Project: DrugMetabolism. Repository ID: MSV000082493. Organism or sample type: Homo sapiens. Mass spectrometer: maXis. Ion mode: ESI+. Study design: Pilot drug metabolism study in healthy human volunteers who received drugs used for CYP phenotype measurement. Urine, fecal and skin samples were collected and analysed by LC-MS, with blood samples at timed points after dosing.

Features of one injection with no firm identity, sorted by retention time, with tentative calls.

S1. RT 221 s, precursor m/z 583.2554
583.2553 | 1.00 "C33H35N4O6+ (precursor)"
565.2261 | 0.04
524.2452 | 0.05
522.2267 | 0.03
521.8487 | 0.03
507.9680 | 0.03
505.6694 | 0.03
501.4580 | 0.02
499.2319 | 0.03 "C29H31N4O4+"
497.6725 | 0.03
495.0158 | 0.02
465.2184 | 0.03 "C30H29N2O3+"
454.2378 | 0.04 "C30H32NO3+"
415.1918 | 0.03
408.1826 | 0.03
361.1628 | 0.02
357.1805 | 0.03
325.1207 | 0.03 "C23H17O2+"
302.1201 | 0.03
300.1421 | 0.02 "C14H22NO6+"
299.1446 | 0.02
298.1328 | 0.10 "C20H16N3+"
297.1233 | 0.44
285.1266 | 0.02 "C21H17O+"
269.1270 | 0.03 "C16H17N2O2+"
252.1262 | 0.03
251.1238 | 0.05 "C9H19N2O6+"
209.1036 | 0.05
-> Tentative composition C33H35N4O6+.

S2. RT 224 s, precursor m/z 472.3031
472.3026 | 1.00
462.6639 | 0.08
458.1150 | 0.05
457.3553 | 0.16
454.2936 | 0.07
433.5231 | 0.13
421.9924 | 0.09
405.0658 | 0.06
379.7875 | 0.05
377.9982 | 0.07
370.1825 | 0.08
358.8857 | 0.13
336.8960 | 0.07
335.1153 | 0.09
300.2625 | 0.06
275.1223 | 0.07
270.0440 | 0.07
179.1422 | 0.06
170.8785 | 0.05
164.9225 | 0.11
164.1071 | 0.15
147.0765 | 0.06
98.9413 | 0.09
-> Composition C26H43NNaO5+; not identified further. Another ion of the same compound would help confirm this.

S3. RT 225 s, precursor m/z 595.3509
595.3588 | 0.19
593.3532 | 0.08
576.7490 | 0.09
554.5507 | 0.07
548.7885 | 0.09
484.6841 | 0.10
476.2762 | 0.07
470.2592 | 0.15 "C26H36N3O5+"
436.2013 | 0.09
425.9343 | 0.07
424.9856 | 0.08
383.3323 | 0.09
381.1060 | 0.07 "C20H17N2O6+"
350.8886 | 0.09
339.8546 | 0.07
313.1159 | 0.09
306.1901 | 0.21 "C14H28NO6+"
305.1815 | 0.27
304.1797 | 0.23 "C20H22N3+"
303.1689 | 1.00 "C17H23N2O3+"
292.8648 | 0.08
287.1373 | 0.10 "C16H19N2O3+"
272.1238 | 0.08 "C11H18N3O5+"
270.1088 | 0.08
225.0983 | 0.07 "C9H13N4O3+"
181.1041 | 0.12
180.1006 | 0.58 "C10H14NO2+"
124.0737 | 0.08
-> Tentative composition C33H47N4O6+. A better scan would help confirm this.

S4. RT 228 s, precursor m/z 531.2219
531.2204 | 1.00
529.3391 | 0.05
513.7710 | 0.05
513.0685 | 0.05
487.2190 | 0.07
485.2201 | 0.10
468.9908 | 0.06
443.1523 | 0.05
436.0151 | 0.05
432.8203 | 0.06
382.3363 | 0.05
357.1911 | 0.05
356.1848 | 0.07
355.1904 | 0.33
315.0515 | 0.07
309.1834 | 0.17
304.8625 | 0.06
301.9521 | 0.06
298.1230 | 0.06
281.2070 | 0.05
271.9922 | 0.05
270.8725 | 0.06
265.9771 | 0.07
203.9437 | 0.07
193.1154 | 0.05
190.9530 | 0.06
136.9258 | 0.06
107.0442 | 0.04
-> Tentative composition C26H36NaO10+. A better scan would help confirm this.

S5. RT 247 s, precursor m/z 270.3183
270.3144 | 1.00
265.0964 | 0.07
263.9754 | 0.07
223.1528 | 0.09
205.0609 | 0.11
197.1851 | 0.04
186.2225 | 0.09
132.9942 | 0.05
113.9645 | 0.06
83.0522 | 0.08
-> Composition C18H40N+; not identified further. A better scan would help confirm this.

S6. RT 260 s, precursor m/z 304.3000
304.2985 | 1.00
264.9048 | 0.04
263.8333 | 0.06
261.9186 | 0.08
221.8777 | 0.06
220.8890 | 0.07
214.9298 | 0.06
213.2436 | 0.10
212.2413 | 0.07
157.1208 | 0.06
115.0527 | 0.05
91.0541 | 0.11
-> Composition C21H38N+; not identified further.

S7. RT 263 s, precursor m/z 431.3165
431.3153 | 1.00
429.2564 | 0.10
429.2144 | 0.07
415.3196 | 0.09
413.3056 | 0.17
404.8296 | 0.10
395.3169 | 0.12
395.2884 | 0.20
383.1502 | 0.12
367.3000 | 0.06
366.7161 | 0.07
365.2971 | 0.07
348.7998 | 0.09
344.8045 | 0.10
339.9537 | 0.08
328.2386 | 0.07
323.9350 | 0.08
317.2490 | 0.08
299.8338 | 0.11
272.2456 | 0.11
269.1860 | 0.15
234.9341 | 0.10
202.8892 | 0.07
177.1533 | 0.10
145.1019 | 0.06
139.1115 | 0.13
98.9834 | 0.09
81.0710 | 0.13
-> Tentative composition C27H43O4+.

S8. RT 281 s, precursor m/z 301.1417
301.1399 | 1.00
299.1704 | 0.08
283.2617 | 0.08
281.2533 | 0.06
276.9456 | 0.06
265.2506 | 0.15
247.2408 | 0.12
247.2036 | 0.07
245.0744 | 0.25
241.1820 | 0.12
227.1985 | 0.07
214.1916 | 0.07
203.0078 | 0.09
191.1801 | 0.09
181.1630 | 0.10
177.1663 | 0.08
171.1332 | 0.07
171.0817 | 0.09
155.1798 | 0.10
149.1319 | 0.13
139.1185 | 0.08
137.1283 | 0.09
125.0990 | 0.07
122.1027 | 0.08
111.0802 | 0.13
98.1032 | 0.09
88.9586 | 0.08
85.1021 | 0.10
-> Tentative composition C16H22NaO4+. A better scan would help confirm this.

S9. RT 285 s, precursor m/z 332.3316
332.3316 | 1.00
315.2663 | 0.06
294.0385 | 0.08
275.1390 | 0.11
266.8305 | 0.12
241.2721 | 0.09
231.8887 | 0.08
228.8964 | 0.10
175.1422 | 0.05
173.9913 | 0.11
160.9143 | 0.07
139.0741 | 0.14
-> Tentative composition C23H42N+. A better scan would help confirm this.

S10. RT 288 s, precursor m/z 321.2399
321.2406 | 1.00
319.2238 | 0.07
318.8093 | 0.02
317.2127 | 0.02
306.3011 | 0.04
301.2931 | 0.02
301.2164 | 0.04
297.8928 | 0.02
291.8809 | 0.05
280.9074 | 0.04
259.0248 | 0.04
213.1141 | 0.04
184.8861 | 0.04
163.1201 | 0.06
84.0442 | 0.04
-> Tentative composition C20H33O3+. A better scan would help confirm this.

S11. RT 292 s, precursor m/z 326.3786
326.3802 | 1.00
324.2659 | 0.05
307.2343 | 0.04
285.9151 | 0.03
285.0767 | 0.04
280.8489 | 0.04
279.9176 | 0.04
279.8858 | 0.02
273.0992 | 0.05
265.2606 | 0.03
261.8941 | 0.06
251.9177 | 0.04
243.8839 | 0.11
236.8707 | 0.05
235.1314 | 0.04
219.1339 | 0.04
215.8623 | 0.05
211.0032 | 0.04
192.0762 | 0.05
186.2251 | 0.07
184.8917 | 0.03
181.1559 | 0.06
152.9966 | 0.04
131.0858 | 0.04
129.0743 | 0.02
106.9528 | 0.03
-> Tentative composition C22H48N+. A better scan would help confirm this.

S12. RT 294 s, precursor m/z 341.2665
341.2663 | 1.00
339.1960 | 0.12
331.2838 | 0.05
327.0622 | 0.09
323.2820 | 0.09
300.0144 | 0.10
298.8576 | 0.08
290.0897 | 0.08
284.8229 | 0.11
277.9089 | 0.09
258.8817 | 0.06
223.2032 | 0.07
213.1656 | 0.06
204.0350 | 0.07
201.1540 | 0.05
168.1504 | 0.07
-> Composition C18H38NaO4+; not identified further. Another ion of the same compound would help confirm this.

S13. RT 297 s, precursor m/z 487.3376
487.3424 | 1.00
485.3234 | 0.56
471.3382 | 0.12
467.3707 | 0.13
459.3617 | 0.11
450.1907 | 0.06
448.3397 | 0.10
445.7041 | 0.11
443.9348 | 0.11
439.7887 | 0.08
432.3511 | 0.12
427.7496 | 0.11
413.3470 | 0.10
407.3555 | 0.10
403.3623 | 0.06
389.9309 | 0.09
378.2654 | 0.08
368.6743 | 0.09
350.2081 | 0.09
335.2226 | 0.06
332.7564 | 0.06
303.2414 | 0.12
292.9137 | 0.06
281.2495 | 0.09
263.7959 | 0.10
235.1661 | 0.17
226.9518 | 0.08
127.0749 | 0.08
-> Composition C28H48NaO5+; not identified further. Another ion of the same compound would help confirm this.

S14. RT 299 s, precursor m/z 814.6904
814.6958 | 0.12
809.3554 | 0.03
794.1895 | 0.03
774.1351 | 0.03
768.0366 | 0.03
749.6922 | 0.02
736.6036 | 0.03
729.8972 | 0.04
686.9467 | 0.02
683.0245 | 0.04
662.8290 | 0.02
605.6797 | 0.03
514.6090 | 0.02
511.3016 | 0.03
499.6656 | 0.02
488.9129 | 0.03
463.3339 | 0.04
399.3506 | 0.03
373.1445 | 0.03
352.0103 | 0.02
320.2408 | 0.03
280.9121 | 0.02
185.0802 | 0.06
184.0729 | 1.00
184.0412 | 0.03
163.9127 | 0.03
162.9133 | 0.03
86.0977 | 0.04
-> Tentatively the lipid SM 42:2;O2 (C47H93N2O6P, [M+H]+). The selected precursor is its M+1 isotope peak.

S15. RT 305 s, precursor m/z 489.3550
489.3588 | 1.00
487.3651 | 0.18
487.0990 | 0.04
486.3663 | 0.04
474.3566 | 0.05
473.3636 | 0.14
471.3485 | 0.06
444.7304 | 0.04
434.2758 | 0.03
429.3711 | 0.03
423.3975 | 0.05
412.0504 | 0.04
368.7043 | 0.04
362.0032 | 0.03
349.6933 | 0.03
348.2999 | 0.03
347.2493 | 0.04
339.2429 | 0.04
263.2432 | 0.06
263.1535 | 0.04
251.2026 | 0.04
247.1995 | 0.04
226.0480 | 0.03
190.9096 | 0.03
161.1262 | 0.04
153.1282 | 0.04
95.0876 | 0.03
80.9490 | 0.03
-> Tentative composition C30H49O5+. A better scan would help confirm this.

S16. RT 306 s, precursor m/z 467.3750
467.3802 | 0.11
449.3608 | 0.10 "C28H49O4+"
432.3573 | 0.13
431.3530 | 1.00 "C28H47O3+"
413.3387 | 0.14 "C28H45O2+"
405.1909 | 0.09
404.3304 | 0.08
403.3542 | 0.20 "C27H47O2+"
391.3489 | 0.10
389.3372 | 0.12 "C26H45O2+"
359.2778 | 0.08 "C20H39O5+"
339.2556 | 0.08
319.2646 | 0.10 "C21H35O2+"
318.2519 | 0.08
305.2451 | 0.13 "C20H33O2+"
289.2234 | 0.08
273.1831 | 0.07
221.1520 | 0.09 "C14H21O2+"
217.2021 | 0.08
206.9882 | 0.10
191.0054 | 0.09
180.1782 | 0.08
176.9139 | 0.08
175.1323 | 0.08 "C9H19O3+"
171.1169 | 0.07 "C13H15+"
161.1321 | 0.09 "C12H17+"
153.1290 | 0.07
80.9477 | 0.07
-> Tentative composition C28H51O5+.
Ranked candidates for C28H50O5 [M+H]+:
- CC(C)C(C)CCC(C)C1CC(O)C2C3C(O)C(O)C4(O)CC(O)CCC4(C)C3CCC12C (0.10)
- CC(CCC(C)C(C)(C)O)C1CCC2C3CC(O)C4(O)CC(O)CC(O)C4(C)C3CCC12C (0.04)
- other (0.86)

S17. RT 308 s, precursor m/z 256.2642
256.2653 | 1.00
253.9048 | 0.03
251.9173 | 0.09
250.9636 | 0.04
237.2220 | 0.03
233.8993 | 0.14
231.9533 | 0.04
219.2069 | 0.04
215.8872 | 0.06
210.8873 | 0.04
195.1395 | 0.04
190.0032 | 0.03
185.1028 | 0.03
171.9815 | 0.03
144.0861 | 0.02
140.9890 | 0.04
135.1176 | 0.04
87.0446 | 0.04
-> Tentative composition C16H34NO+. A better scan would help confirm this.

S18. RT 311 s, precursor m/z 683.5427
681.5707 | 0.09
626.1573 | 0.05
557.0402 | 0.12
547.7965 | 0.12
534.9773 | 0.06
521.6558 | 0.16
514.3682 | 0.08
510.8787 | 0.08
441.7963 | 0.07
430.9224 | 0.06
408.8454 | 0.05
371.0006 | 0.08
364.8906 | 0.11
355.2640 | 0.11 "C24H35O2+"
354.2764 | 0.16
353.2656 | 1.00
350.2620 | 0.13
316.7417 | 0.08
314.8607 | 0.10
284.8071 | 0.10
221.2257 | 0.09 "C16H29+"
201.0896 | 0.07
186.9495 | 0.10
185.0501 | 0.08
185.0128 | 0.08
-> Composition C38H76NaO8+; not identified further. A better scan would help confirm this.

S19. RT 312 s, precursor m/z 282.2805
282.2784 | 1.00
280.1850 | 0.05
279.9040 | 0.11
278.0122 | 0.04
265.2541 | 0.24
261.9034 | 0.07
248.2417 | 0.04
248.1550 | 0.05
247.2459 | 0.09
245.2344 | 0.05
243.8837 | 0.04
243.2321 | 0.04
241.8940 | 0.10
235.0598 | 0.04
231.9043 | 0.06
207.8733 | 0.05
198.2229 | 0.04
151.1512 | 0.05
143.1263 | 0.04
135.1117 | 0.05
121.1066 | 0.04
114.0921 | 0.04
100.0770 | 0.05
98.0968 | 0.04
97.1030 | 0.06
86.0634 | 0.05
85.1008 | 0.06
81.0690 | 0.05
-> Tentative composition C18H36NO+.
